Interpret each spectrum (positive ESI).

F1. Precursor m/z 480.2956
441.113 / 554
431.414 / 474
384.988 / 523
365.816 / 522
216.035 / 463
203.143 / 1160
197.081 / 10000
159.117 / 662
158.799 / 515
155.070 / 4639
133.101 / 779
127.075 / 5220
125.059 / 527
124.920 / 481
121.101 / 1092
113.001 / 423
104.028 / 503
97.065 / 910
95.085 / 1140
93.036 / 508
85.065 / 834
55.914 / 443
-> Ion formula probably C26H42NO7+. Confidence 0.90. RT = 5.1 min

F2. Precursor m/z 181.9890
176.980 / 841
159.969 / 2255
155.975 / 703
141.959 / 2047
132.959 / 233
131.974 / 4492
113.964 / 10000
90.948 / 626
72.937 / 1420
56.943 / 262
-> Reads as inorganic or metal-containing ion. Confidence 0.80. RT = 5.8 min

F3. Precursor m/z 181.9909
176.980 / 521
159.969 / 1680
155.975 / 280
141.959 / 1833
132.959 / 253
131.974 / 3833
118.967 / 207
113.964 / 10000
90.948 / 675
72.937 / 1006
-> Reads as inorganic or metal-containing ion. Confidence 0.80. RT = 6.4 min

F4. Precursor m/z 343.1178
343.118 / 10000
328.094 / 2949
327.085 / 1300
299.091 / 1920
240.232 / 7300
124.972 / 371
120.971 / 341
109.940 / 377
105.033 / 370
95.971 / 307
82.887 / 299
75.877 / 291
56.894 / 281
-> Ion formula C19H19O6+; adduct and structure open. A better scan would help confirm this. RT = 7.4 min

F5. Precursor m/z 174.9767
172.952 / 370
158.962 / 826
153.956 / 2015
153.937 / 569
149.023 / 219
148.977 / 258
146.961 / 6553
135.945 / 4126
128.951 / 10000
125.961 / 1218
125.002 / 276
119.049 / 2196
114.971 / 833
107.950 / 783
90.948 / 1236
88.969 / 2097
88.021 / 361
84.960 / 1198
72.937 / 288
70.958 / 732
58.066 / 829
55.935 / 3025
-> Reads as inorganic or metal-containing ion. Confidence 0.80. RT = 9.8 min

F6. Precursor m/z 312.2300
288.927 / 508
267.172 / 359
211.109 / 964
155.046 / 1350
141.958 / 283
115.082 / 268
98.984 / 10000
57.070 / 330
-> Likely formula C14H31O4P ([M+NH4]+, ion C14H35NO4P+). Class: Organic phosphoric acids and derivatives. Confidence 0.72. RT = 10.9 min.
Ranked candidates for C14H31O4P [M+NH4]+: dibutyl hexyl phosphate, CCCCCCOP(=O)(OCCCC)OCCCC (0.11); butyl ethyl octyl phosphate, CCCCCCCCOP(=O)(OCC)OCCCC (0.04); something else (0.85)

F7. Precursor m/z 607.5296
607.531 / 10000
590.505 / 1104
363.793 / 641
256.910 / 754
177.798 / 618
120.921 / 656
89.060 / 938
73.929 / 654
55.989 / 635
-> Reads as inorganic or metal-containing ion. Confidence 0.65. RT = 12.5 min

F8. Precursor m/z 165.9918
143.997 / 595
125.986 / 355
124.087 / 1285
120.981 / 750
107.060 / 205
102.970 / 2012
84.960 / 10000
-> Reads as inorganic or metal-containing ion. Confidence 0.80. RT = 14.6 min

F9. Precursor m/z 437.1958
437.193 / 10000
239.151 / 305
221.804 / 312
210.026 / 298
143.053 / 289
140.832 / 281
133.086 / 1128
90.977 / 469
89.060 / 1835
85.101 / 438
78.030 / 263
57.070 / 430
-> No formula scored well. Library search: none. RT = 14.6 min

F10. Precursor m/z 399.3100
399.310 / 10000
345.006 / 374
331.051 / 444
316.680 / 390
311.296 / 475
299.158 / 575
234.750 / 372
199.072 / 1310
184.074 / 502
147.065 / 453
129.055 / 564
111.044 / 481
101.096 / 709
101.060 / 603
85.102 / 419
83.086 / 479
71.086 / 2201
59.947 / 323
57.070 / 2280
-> No formula scored well. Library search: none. RT = 14.7 min

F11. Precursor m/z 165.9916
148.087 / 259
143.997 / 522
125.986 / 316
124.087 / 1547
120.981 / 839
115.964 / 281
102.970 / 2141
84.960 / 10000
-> Reads as inorganic or metal-containing ion. Confidence 0.80. RT = 15.0 min

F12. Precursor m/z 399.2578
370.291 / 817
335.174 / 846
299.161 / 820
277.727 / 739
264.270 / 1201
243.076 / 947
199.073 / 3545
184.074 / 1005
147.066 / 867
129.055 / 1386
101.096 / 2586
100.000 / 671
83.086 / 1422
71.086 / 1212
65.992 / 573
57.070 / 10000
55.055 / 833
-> No formula scored well. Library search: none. RT = 16.7 min

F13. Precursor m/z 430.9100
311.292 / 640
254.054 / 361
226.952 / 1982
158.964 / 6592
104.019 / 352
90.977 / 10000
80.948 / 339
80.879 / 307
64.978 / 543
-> Reads as inorganic or metal-containing ion. Confidence 0.80. RT = 17.6 min

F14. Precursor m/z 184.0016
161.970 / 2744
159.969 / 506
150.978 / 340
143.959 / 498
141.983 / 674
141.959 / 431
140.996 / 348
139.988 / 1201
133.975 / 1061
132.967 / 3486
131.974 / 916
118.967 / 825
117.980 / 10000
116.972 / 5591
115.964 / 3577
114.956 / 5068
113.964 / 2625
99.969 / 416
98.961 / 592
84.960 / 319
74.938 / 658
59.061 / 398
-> Reads as inorganic or metal-containing ion. Confidence 0.80. RT = 18.6 min

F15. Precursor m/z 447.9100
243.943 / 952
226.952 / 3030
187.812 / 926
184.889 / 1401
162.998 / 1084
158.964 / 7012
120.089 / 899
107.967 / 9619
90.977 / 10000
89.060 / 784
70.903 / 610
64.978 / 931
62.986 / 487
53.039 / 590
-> Reads as inorganic or metal-containing ion. Confidence 0.80. RT = 19.8 min

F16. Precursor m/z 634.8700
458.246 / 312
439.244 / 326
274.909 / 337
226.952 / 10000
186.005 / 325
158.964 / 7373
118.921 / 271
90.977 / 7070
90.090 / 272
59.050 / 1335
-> Reads as inorganic or metal-containing ion. Confidence 0.80. RT = 20.8 min

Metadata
Mass spectrometer: Q-Exactive plus
Material: NIH standard mixture
Method: MS1 resolution 17K, TOP8
Dose: concentration level 4
Run type: standard
Data set: MassFuser evaluation - NIH and NIST datasets
Repository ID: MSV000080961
